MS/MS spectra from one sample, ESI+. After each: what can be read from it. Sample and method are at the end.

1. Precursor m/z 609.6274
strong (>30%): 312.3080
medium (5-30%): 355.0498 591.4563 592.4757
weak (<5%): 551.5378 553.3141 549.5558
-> Likely siloxane background ion. A better scan would help confirm this. RT 35.2 min.

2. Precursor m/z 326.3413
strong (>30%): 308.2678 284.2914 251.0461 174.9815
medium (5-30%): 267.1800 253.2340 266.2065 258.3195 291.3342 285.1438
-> Ion formula C21H44NO+; adduct and structure open. A better scan would help confirm this. Some main peaks are unassigned, so the spectrum may be mixed. RT 35.3 min.

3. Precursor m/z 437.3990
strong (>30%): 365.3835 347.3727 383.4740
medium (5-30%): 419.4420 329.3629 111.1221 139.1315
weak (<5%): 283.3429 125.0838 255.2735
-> Best ion formula, uncertain: C28H53O3+. A better scan would help confirm this. Some main peaks are unassigned, so the spectrum may be mixed. RT 35.3 min.

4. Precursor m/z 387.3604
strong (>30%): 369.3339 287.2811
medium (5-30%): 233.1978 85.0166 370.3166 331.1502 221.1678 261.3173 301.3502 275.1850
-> Ion formula C27H47O+; adduct and structure open. A better scan would help confirm this. Some main peaks are unassigned, so the spectrum may be mixed. RT 35.3 min.

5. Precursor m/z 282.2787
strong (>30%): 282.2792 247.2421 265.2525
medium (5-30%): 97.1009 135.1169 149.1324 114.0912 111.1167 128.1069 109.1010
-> A weak lead: FA 18:1 amide, C18H35NO, [M+H]+. RT 35.4 min.
Peak assignments: 97.1009 = C7H13+ loss of C11H23NO; 109.1010 = C8H13+ loss of C10H23NO; 111.1167 = C8H15+ loss of C10H21NO; 114.0912 = C6H12NO+ loss of C12H24; 128.1069 = C7H14NO+ loss of C11H22; 135.1169 = C10H15+ loss of C8H21NO; 149.1324 = C11H17+ loss of C7H19NO; 247.2421 = C18H31+ loss of H2O + NH3; 265.2525 = C18H33O+ loss of NH3; 282.2792 = precursor

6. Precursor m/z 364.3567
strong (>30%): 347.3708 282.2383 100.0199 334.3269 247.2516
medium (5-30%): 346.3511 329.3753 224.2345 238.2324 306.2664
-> Best ion formula, uncertain: C24H46NO+. A better scan would help confirm this. Some main peaks are unassigned, so the spectrum may be mixed. RT 35.5 min.

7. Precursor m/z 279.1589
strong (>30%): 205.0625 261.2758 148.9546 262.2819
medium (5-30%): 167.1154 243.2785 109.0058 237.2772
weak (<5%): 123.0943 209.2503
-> Ion formula C16H23O4+; adduct and structure open. A better scan would help confirm this. Some main peaks are unassigned, so the spectrum may be mixed. RT 35.6 min.

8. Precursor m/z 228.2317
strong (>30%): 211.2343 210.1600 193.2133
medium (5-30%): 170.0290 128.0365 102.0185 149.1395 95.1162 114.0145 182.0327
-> Best ion formula, uncertain: C14H30NO+. A better scan would help confirm this. Some main peaks are unassigned, so the spectrum may be mixed. RT 35.7 min.

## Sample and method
Sample origin: Homo sapiens
Mass spectrometer: LTQ Orbitrap Velos
Treatment: mock infection
Material: Calu-3 2B4 cells
Method: lipidomics, positive mode
Time: 3 hours
Project: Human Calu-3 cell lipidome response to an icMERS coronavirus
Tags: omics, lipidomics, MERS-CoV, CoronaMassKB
